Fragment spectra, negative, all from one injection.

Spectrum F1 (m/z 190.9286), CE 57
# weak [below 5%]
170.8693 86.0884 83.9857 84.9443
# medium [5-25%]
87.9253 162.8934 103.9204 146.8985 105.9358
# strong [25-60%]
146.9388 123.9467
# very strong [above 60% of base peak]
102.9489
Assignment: Likely inorganic or metal-containing ion. Confidence 0.80. RT 535 s.

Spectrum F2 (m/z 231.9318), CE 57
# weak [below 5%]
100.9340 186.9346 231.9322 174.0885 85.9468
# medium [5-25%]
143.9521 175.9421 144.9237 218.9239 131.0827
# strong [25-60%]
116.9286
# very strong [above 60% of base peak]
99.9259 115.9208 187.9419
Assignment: Likely inorganic or metal-containing ion. Confidence 0.80. RT 536 s.

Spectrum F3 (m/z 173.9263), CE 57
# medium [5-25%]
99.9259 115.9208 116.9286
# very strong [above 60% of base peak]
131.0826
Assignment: Likely metal adduct ion. A better scan would help confirm this. Confidence 0.84. The spectrum may be mixed. RT 536 s.

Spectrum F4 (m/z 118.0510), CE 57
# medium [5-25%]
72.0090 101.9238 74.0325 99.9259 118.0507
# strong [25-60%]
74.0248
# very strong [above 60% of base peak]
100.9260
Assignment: No formula scored well. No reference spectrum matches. The spectrum may be mixed. RT 536 s.

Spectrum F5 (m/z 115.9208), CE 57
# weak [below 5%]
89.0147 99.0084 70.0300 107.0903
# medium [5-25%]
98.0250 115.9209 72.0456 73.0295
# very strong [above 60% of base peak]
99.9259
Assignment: No formula scored well. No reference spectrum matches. RT 537 s.

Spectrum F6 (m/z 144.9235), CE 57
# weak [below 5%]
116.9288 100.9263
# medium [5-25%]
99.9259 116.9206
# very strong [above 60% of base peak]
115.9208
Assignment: Likely inorganic or metal-containing ion. Confidence 0.80. RT 538 s.

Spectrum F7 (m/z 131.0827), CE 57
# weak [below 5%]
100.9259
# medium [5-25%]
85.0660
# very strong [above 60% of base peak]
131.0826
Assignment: The ion is C5H11N2O2-. Possibly formed in the source. RT 538 s.

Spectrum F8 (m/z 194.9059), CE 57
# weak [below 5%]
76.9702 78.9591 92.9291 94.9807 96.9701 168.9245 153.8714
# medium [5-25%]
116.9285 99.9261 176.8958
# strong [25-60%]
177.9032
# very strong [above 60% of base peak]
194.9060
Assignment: Likely inorganic or metal-containing ion. Confidence 0.80. RT 538 s.

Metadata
Organism listed for the study: Eggerthella lenta
Instrument: Thermo Q Exactive HF hybrid Orbitrap
This injection: strain: 2243; material: Bacterial culture supernatant; sample: R_2243_TP3i_1; time: 44; chromatography: HILIC; ACQUITY UPLC BEH Amide (150 x 2.1mm,1.7um)
Data set: Time course 3: Growth of Eggerthella lenta in defined media with some samples receiving 13C6 stable isotope labeled arginine (intracellular samples)
Repository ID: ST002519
